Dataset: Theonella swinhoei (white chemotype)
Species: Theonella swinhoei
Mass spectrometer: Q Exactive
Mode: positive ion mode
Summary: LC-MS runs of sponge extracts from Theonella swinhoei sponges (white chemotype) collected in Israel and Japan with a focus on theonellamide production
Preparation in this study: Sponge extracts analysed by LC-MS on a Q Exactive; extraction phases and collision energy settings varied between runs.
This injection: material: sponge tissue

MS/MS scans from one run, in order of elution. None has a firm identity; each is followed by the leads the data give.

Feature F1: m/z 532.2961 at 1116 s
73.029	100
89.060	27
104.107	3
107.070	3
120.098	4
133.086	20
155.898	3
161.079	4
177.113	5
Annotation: Small ions: 89.060 C4H9O2+, 73.029 C3H5O2+. Commonly read as 89.060 (polyethylene glycol unit), though other structures fit.

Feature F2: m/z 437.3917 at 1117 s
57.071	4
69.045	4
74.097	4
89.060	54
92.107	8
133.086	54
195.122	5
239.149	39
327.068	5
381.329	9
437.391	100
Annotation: Small ions: 89.060 C4H9O2+, 74.097 C4H12N+, 69.045 C3H5N2+, 57.071 C4H9+. Commonly read as 89.060 (polyethylene glycol unit), though other structures fit.

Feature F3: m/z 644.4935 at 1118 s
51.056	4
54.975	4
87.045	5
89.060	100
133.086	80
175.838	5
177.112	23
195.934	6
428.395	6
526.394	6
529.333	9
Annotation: Small ions: 89.060 C4H9O2+, 87.045 C4H7O2+. Commonly read as 89.060 (polyethylene glycol unit), though other structures fit.

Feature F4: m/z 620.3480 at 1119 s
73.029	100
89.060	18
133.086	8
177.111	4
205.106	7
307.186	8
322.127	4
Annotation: Small ions: 133.086 C6H13O3+, 89.060 C4H9O2+, 73.029 C3H5O2+. Commonly read as 89.060 (polyethylene glycol unit), though other structures fit.

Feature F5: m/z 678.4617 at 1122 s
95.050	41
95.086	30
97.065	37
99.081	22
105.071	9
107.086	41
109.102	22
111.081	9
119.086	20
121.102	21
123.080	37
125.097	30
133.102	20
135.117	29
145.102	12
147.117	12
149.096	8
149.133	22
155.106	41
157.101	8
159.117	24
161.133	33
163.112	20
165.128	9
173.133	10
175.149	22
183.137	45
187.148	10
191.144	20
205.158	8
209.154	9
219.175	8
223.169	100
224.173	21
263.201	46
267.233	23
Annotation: Small ions: 173.133 C13H17+, 165.128 C11H17O+, 163.112 C11H15O+, 161.133 C12H17+, 159.117 C12H15+, 157.101 C12H13+, 149.133 C11H17+, 149.096 C10H13O+, 147.117 C11H15+, 145.102 C11H13+, 135.117 C10H15+, 133.102 C10H13+, 125.097 C8H13O+, 121.102 C9H13+, 119.086 C9H11+, 111.081 C7H11O+, 109.102 C8H13+, 107.086 C8H11+, 105.071 C8H9+, 99.081 C6H11O+, 97.065 C6H9O+, 95.086 C7H11+, 95.050 C6H7O+.

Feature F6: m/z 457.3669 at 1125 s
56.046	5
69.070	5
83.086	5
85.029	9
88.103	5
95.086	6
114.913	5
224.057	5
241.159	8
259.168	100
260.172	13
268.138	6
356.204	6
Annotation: Small ions: 95.086 C7H11+, 85.029 C4H5O2+, 83.086 C6H11+.

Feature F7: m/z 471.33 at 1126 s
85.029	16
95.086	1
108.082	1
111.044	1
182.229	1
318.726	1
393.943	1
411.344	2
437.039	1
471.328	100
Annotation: Small ions: 108.082 C7H10N+, 95.086 C7H11+, 85.029 C4H5O2+.

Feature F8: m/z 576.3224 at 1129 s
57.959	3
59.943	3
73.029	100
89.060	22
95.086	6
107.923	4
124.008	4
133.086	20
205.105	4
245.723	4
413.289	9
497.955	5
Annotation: Small ions: 133.086 C6H13O3+, 95.086 C7H11+, 89.060 C4H9O2+, 73.029 C3H5O2+. Commonly read as 133.086 (polyethylene glycol unit), 89.060 (polyethylene glycol unit), though other structures fit.

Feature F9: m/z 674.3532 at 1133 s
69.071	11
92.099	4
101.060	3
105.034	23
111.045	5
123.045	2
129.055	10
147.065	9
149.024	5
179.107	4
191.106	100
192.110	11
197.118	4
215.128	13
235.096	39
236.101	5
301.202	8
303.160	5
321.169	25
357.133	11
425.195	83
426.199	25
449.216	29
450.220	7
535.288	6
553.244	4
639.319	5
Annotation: Small ions: 129.055 C6H9O3+, 69.071 C5H9+.

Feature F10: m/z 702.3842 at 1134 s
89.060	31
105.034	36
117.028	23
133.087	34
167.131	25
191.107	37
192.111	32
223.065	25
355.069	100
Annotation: Small ions: 133.087 C6H13O3+, 89.060 C4H9O2+. Commonly read as 133.087 (polyethylene glycol unit), 89.060 (polyethylene glycol unit), though other structures fit.

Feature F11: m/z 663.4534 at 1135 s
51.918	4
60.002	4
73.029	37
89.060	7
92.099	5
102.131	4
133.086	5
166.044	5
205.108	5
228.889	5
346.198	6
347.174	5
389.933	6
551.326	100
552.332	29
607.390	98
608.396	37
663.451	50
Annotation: Small ions: 133.086 C6H13O3+, 89.060 C4H9O2+, 73.029 C3H5O2+.

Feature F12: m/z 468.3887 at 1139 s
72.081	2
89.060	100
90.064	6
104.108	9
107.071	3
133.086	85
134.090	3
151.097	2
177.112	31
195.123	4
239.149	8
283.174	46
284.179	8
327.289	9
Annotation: Small ions: 104.108 C5H14NO+, 89.060 C4H9O2+. Commonly read as 89.060 (polyethylene glycol unit), though other structures fit.

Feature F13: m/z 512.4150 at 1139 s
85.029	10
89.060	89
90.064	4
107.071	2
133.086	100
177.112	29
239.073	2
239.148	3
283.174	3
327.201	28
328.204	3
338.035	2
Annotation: Small ions: 89.060 C4H9O2+, 85.029 C4H5O2+. Commonly read as 89.060 (polyethylene glycol unit), though other structures fit.

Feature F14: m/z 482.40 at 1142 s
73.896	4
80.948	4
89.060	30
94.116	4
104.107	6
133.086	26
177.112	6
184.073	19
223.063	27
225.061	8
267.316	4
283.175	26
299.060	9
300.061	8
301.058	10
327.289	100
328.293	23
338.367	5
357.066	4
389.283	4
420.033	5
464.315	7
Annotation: Small ions: 104.107 C5H14NO+, 89.060 C4H9O2+. Commonly read as 89.060 (polyethylene glycol unit), though other structures fit.

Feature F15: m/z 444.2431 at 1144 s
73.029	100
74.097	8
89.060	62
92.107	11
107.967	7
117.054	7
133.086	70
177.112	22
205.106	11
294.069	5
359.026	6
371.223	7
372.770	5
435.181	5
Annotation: Small ions: 117.054 C5H9O3+, 89.060 C4H9O2+, 74.097 C4H12N+, 73.029 C3H5O2+. Commonly read as 89.060 (polyethylene glycol unit), though other structures fit.

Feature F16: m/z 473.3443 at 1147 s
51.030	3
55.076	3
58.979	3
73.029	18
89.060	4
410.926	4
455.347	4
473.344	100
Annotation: Small ions: 89.060 C4H9O2+, 73.029 C3H5O2+. Commonly read as 89.060 (polyethylene glycol unit), though other structures fit.
